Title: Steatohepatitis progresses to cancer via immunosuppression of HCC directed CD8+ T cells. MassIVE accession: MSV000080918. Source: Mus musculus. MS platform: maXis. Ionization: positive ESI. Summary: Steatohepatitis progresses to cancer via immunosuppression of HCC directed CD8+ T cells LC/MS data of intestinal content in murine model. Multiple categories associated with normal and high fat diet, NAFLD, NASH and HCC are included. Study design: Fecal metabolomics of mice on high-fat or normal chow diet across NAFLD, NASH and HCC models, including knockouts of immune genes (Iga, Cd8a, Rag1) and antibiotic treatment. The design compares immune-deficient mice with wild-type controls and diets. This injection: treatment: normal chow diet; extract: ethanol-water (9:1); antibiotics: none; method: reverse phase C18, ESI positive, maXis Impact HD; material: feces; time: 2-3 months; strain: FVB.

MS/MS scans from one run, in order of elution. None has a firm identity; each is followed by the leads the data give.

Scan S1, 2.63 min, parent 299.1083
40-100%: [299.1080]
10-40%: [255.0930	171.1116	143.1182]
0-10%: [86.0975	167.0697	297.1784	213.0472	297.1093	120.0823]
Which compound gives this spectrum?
Low-mass fragments fit 143.1182 C7H15N2O+. No formula scored well. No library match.

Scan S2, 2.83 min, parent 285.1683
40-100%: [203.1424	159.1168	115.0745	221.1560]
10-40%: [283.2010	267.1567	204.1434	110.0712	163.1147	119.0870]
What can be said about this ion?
Low-mass fragments fit 159.1168 C12H15+, 110.0712 C5H8N3+. Commonly read as 110.0712 (histidine immonium), though other structures fit. No formula scored well. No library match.

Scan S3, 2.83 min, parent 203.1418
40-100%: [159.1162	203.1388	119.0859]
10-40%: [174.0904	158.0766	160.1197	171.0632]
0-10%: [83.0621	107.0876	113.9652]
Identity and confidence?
Low-mass fragments fit 159.1162 C12H15+, 119.0859 C9H11+. No formula scored well. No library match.

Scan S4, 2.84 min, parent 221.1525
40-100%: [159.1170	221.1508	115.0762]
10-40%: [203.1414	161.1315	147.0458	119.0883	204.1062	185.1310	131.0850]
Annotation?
Neutral losses: H2O to 203.1414, 2 H2O to 185.1310, C2H4O2 to 161.1315. Low-mass fragments fit 159.1170 C12H15+, 131.0850 C10H11+. No formula scored well. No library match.

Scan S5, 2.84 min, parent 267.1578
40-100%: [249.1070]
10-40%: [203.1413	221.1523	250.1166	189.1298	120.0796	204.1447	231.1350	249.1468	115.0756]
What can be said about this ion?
Neutral losses: H2O to 249.1468, CH2O2 to 221.1523, CH2O2 + H2O to 203.1413. Low-mass fragments fit 115.0756 C6H11O2+. No formula scored well. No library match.

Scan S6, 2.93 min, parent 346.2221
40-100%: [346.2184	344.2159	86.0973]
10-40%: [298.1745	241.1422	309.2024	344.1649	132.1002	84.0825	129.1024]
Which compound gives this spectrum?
Low-mass fragments fit 129.1024 C6H13N2O+. No formula scored well. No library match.

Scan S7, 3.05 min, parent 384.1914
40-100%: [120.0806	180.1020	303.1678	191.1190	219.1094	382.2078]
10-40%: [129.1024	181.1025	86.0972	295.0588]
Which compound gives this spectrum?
Peaks explained: 180.1020 C10H14NO2+, 120.0806 C8H10N+. C21H26N3O4+; most likely C21H25N3O4 as [M+H]+. No structure assigned.

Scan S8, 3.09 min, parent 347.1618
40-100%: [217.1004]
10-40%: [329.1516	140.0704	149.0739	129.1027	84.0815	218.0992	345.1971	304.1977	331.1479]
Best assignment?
Neutral losses: H2O to 329.1516. Low-mass fragments fit 129.1027 C6H13N2O+, 84.0815 C5H10N+. Commonly read as 84.0815 (lysine or pipecolate immonium), though other structures fit. Tentative formulas, best first: C15H27N2O5S+, score 0.09. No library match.

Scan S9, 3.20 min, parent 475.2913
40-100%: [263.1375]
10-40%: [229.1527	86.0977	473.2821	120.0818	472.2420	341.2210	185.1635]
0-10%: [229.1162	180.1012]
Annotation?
Best ion formula, uncertain: C25H39N4O5+. A better scan would help confirm this.

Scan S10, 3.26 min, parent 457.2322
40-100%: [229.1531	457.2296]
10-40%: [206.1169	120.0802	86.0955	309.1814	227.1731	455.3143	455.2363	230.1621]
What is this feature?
Low-mass fragments fit 120.0802 C8H10N+. Commonly read as 120.0802 (phenylalanine immonium), though other structures fit. No formula scored well. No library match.

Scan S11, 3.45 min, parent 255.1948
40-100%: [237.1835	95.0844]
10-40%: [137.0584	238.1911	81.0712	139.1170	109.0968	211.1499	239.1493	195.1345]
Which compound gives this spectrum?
Best ion formula, uncertain: C15H27O3+.

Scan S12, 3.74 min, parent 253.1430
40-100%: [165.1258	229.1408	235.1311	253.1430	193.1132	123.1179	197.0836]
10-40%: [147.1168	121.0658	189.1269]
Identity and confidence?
Neutral losses: CH2O2 + H2O to 189.1269. Low-mass fragments fit 147.1168 C11H15+. No formula scored well. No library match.

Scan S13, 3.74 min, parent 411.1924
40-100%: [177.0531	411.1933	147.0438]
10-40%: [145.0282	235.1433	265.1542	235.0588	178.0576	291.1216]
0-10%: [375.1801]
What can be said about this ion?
C23H27N2O5+; most likely C23H26N2O5 as [M+H]+. No structure assigned. A better scan would help confirm this.
Candidates for C23H26N2O5 [M+H]+, with the chance of each: COc1cc(C=CC(=O)NCCCCNC(=O)C=Cc2ccc(O)cc2)ccc1O, p=0.31; COc1ccc(C=CC(=O)NCCCCNC(=O)C=Cc2cccc(O)c2)cc1O, p=0.07; Coumaroyl feruloylputrescine, COc1cc(C=CC(=O)N(CCCCN)C(=O)C=Cc2ccc(O)cc2)ccc1O, p=0.04; not listed, p=0.58

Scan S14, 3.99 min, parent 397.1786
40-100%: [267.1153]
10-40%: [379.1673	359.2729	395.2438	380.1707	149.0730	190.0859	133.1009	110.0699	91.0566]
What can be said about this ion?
C19H29N2O5S+; most likely C19H28N2O5S as [M+H]+. No structure assigned. A better scan would help confirm this.
Candidates for C19H28N2O5S [M+H]+, with the chance of each: CC(C)(CO)C(O)C(=O)NCCC(=O)NCCSC(=O)Cc1ccccc1 (in silico), p=0.19; not listed, p=0.81

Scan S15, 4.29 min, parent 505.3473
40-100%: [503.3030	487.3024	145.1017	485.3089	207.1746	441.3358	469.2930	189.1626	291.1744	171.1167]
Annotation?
Low-mass fragments fit 171.1167 C13H15+, 145.1017 C11H13+. No formula scored well. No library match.
